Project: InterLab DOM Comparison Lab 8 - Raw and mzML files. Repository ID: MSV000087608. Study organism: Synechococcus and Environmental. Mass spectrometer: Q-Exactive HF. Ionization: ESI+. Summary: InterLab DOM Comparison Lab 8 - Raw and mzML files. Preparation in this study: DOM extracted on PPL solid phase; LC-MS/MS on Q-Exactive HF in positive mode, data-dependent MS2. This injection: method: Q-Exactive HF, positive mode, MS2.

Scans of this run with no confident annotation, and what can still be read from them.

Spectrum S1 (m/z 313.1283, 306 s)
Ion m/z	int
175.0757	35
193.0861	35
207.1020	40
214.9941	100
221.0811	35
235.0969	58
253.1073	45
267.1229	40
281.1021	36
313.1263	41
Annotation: C15H21O7+; most likely C15H20O7 as [M+H]+. No structure assigned.
Fragment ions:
  175.0757: C11H11O2+ (C4H10O5 lost)
  193.0861: C11H13O3+ (C4H8O4 lost)
  207.1020: C12H15O3+ (C3H6O4 lost)
  221.0811: C12H13O4+ (C3H8O3 lost)
  235.0969: C13H15O4+ (C2H6O3 lost)
  253.1073: C13H17O5+ (C2H4O2 lost)
  267.1229: C14H19O5+ (CH2O2 lost)
  281.1021: C14H17O6+ (CH4O lost)
  313.1263: C15H21O7+ (precursor)

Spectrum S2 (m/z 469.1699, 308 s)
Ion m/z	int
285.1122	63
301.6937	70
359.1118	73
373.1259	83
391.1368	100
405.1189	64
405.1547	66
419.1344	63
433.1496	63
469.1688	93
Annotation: C22H29O11+; most likely C22H28O11 as [M+H]+. No structure assigned.
Fragment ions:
  285.1122: C17H17O4+ (C5H12O7 lost)
  405.1189: C20H21O9+ (C2H8O2 lost)
  405.1547: C21H25O8+ (CH2O2 + H2O lost)
  419.1344: C21H23O9+ (CH6O2 lost)
  433.1496: C22H25O9+ (2 H2O lost)
  469.1688: C22H29O11+ (precursor)

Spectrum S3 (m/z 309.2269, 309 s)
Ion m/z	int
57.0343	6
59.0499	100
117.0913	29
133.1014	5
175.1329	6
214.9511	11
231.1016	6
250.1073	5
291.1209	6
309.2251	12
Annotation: C15H33O6+; most likely C15H32O6 as [M+H]+. No structure assigned.
Candidates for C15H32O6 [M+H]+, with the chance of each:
  PPG (5), CC(O)COC(C)COC(C)COC(C)COC(C)CO (0.24)
  other (0.76)
Fragment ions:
  57.0343: C3H5O+
  59.0499: C3H7O+
  117.0913: C6H13O2+ (C9H20O4 lost)
  133.1014: C10H13+ (C5H20O6 lost)
  175.1329: C9H19O3+ (C6H14O3 lost)
  309.2251: C15H33O6+ (precursor)

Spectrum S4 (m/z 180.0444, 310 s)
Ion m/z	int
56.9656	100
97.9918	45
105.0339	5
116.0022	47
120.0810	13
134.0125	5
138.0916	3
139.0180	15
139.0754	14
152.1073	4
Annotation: Reads as calcium adduct ion (CaC6H10N3O+).

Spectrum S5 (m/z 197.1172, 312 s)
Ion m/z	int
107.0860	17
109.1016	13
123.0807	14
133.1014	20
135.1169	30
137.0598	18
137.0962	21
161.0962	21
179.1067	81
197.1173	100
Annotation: [M+H]+ of C11H16O3, probably Loliolide, CC1(C)CC(O)CC2(C)OC(=O)C=C12. Class: Benzofurans.
Candidates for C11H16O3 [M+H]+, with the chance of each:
  Loliolide, CC1(C)CC(O)CC2(C)OC(=O)C=C12 (0.84)
  other (0.16)
Fragment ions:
  107.0860: C8H11+ (C3H6O3 lost)
  109.1016: C8H13+ (C3H4O3 lost)
  123.0807: C8H11O+ (C3H6O2 lost)
  133.1014: C10H13+ (CH2O2 + H2O lost)
  135.1169: C10H15+ (CH2O3 lost)
  137.0598: C8H9O2+ (C3H8O lost)
  137.0962: C9H13O+ (C2H4O2 lost)
  161.0962: C11H13O+ (2 H2O lost)
  179.1067: C11H15O2+ (H2O lost)
  197.1173: C11H17O3+ (precursor)

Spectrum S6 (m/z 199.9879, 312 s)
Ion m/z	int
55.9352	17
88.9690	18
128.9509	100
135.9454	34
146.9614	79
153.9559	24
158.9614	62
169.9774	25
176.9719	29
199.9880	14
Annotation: Reads as inorganic or metal-containing ion.

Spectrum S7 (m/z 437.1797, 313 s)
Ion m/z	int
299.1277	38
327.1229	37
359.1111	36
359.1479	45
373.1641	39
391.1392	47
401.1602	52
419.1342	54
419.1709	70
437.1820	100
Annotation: Tentatively CCOC(=O)C12OCC34C(CC5C(C)=C(O)C(=O)CC5(C)C3C(O)C1O)OC(=O)CC24 or a related isomer (C22H28O9, [M+H]+).
Candidates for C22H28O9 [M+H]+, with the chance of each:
  CCOC(=O)C12OCC34C(CC5C(C)=C(O)C(=O)CC5(C)C3C(O)C1O)OC(=O)CC24 (0.19)
  holocanthone, CC(=O)OC1C(=O)OC2CC3C(C)=CC(=O)C(O)C3(C)C3C4(O)OCC23C1C(C)C4O (0.04)
  other (0.77)
Fragment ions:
  299.1277: C18H19O4+ (C4H10O5 lost)
  327.1229: C19H19O5+ (C3H10O4 lost)
  391.1392: C20H23O8+ (C2H6O lost)
  401.1602: C22H25O7+ (2 H2O lost)
  419.1709: C22H27O8+ (H2O lost)
  437.1820: C22H29O9+ (precursor)

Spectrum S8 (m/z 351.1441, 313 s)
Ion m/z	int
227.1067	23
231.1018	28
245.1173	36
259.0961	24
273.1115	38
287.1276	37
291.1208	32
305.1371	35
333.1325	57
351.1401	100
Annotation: Precursor loses CH2O2 + H2O to 287.1276. No confident formula. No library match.
